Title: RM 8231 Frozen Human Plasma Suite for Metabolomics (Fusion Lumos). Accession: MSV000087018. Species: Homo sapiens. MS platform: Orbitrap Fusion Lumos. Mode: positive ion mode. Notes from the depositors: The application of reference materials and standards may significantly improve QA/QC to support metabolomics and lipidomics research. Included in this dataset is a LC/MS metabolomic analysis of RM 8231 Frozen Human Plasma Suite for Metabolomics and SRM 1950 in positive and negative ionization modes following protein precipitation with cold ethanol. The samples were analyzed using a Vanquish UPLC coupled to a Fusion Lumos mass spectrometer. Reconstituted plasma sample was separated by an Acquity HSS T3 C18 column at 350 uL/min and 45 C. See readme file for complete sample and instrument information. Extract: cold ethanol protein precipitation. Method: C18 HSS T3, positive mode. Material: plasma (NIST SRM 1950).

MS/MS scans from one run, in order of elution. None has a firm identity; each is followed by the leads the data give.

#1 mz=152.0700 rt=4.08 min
dominant | 126.0543 [C6H8NO2+ (C2H2 lost)]; 110.0594 [C6H8NO+ (C2H2O lost)]
intermediate | 84.9591; 122.0231 [C6H4NO2+ (C2H6 lost)]; 96.0438 [C5H6NO+ (C3H4O lost)]; 80.0489 [C5H6N+ (C3H4O2 lost)]
minor | 108.0438 [C6H6NO+ (C2H4O lost)]; 84.0438 [C4H6NO+ (C4H4O lost)]; 70.0282 [C3H4NO+ (C5H6O lost)]; 82.0646 [C5H8N+ (C3H2O2 lost)]; 67.0412; 53.0382 [C4H5+ (C4H5NO2 lost)]; 56.9644; 65.0381 [C5H5+ (C3H5NO2 lost)]; 92.0489 [C6H6N+ (C2H4O2 lost)]; 135.0547; 102.9697; 78.0333 [C5H4N+ (C3H6O2 lost)]
Likely formula C8H9NO2 ([M+H]+, ion C8H10NO2+).
Candidates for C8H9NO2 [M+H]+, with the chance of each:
  5-acetyl-1-methylpyridin-2-one, CC(=O)c1ccc(=O)n(C)c1: 0.45
  4-acetyl-1-methylpyridin-2-one, CC(=O)c1ccn(C)c(=O)c1: 0.08
  other: 0.47

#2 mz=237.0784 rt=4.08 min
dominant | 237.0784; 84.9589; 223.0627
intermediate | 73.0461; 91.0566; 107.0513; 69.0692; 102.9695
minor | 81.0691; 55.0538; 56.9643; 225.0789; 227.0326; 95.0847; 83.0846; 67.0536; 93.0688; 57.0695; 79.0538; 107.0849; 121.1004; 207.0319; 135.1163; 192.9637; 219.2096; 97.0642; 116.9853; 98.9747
Reads as siloxane background ion.

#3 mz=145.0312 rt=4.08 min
dominant | 99.0433 [C5H7O2+ (CH2S lost)]; 71.0486 [C4H7O+ (C2H2OS lost)]; 84.9590
intermediate | 53.0382 [C4H5+ (C2H4O2S lost)]; 83.0121 [C4H3O2+ (C2H6S lost)]; 55.0175 [C3H3O+ (C3H6OS lost)]; 56.9644; 130.9810; 57.0331 [C3H5O+ (C3H4OS lost)]; 81.0329 [C5H5O+ (CH4OS lost)]; 127.0382; 85.0278 [C4H5O2+ (C2H4S lost)]
minor | 117.0691; 71.0122 [C3H3O2+ (C3H6S lost)]; 101.0226; 116.9654; 69.0329 [C4H5O+ (C2H4OS lost)]; 73.0101 [C3H5S+ (C3H4O2 lost)]; 102.9695; 105.0691; 116.9964; 55.0538 [C4H7+ (C2H2O2S lost)]; 98.9859; 88.0750
Ion formula probably C6H9O2S+.
Candidates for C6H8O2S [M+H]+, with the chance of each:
  prop-2-enylsulfanyl prop-2-enoate, C=CCSOC(=O)C=C: 0.07
  3-sulfanylprop-2-enyl prop-2-enoate, C=CC(=O)OCC=CS: 0.07
  other: 0.86

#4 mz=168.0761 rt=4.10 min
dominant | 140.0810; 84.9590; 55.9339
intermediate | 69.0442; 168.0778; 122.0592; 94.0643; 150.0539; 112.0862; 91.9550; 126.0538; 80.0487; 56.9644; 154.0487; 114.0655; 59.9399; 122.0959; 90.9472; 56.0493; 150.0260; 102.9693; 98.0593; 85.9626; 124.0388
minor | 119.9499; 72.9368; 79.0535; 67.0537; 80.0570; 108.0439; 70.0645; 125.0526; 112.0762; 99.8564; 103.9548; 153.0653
Ion formula probably C7H10N3O2+. This scan alone may not settle the call.

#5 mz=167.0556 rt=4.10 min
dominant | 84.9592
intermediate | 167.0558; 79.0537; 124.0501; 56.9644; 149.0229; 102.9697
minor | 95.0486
Ion formula probably C6H7N4O2+. This spectrum alone may not be enough to confirm it. Much of the strong signal is not assigned to this ion.

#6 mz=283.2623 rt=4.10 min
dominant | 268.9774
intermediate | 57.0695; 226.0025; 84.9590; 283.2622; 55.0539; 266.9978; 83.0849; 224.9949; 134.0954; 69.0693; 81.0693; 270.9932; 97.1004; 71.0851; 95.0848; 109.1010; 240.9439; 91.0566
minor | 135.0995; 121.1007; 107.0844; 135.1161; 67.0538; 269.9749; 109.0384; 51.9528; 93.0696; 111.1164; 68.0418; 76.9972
Ion formula probably C18H35O2+. This scan alone may not settle the call.

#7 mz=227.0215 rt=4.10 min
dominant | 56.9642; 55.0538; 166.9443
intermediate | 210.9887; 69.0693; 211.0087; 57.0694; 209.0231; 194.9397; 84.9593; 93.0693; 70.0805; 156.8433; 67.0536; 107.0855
Fragments with one fitting formula: 69.0693 C5H9+, 67.0536 C5H7+, 57.0694 C4H9+, 55.0538 C4H7+.

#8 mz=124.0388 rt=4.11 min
dominant | 124.0385 [C6H6NO2+ (precursor)]; 112.0385; 96.0437 [C5H6NO+ (CO lost)]; 81.0522; 80.0488 [C5H6N+ (CO2 lost)]
intermediate | 68.0490 [C4H6N+ (C2O2 lost)]; 97.0471
minor | 53.0382 [C4H5+ (C2HNO2 lost)]; 59.9299; 79.0537; 78.0332 [C5H4N+ (CH2O2 lost)]; 96.0801; 81.0328 [C5H5O+ (HNCO lost)]; 69.0442; 56.9644; 106.0645
Likely formula C6H5NO2 ([M+H]+, ion C6H6NO2+).

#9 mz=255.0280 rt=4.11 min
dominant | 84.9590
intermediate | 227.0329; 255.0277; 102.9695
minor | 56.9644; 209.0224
Reads as calcium adduct ion (CaC8H11N2O5+).

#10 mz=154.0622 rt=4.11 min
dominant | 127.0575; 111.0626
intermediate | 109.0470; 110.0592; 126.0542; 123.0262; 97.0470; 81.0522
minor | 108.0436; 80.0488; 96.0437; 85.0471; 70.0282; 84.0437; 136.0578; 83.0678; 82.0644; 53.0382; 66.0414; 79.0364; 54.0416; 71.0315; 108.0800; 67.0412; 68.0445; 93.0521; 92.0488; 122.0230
Fragments with one fitting formula: 126.0542 C6H8NO2+, 110.0592 C6H8NO+, 108.0436 C6H6NO+, 96.0437 C5H6NO+, 84.0437 C4H6NO+, 82.0644 C5H8N+, 80.0488 C5H6N+, 70.0282 C3H4NO+, 53.0382 C4H5+.

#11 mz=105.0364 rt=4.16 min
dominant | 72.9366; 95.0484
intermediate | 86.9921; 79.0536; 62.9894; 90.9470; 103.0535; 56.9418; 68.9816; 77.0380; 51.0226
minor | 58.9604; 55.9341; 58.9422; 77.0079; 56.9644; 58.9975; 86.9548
Ion formula probably C4H9OS+. This spectrum alone may not be enough to confirm it. Much of the strong signal is not assigned to this ion.

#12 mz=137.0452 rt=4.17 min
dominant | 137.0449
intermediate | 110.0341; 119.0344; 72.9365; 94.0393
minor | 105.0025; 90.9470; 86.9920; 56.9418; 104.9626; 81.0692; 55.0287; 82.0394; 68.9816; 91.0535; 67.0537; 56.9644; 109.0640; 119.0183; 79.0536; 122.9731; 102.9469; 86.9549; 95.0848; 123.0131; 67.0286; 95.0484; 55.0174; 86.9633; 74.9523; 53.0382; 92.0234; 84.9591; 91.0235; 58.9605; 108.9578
Likely formula C5H4N4O ([M+H]+, ion C5H5N4O+).

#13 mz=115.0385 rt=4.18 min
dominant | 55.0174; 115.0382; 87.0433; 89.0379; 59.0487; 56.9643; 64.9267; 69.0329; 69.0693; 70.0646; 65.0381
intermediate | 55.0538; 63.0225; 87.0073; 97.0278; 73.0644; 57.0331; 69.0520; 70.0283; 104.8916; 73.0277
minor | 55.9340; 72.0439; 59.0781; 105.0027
Losses from the precursor: CO to 87.0433, C2H4 to 87.0073, CH2O2 to 69.0329, C2H4O2 to 55.0174. Fragments with one fitting formula: 97.0278 C5H5O2+, 87.0433 C4H7O2+, 87.0073 C3H3O3+, 73.0277 C3H5O2+, 70.0283 C3H4NO+, 69.0329 C4H5O+, 65.0381 C5H5+, 63.0225 C5H3+, 59.0487 C3H7O+, 57.0331 C3H5O+, 55.0538 C4H7+, 55.0174 C3H3O+.

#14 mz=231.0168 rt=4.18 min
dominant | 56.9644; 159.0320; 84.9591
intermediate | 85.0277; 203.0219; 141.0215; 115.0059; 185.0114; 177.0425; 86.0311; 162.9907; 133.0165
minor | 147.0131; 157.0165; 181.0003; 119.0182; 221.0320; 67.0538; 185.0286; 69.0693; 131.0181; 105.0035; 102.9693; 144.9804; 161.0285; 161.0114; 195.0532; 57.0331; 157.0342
Losses from the precursor: CO to 203.0219, CH2O2 to 185.0114, C6H10O4 to 84.9591. Fragments with one fitting formula: 85.0277 C4H5O2+, 67.0538 C5H7+.

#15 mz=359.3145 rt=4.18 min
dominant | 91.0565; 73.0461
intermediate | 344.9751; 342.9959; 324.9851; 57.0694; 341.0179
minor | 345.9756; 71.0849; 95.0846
The ion is C21H43O4+. Much of the strong signal is not assigned to this ion.

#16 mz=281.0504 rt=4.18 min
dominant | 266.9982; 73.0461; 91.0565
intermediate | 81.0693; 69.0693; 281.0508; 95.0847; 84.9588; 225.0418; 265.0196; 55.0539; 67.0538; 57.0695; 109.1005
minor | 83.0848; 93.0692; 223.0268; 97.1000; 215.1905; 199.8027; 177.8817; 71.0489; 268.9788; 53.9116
Reads as siloxane background ion.
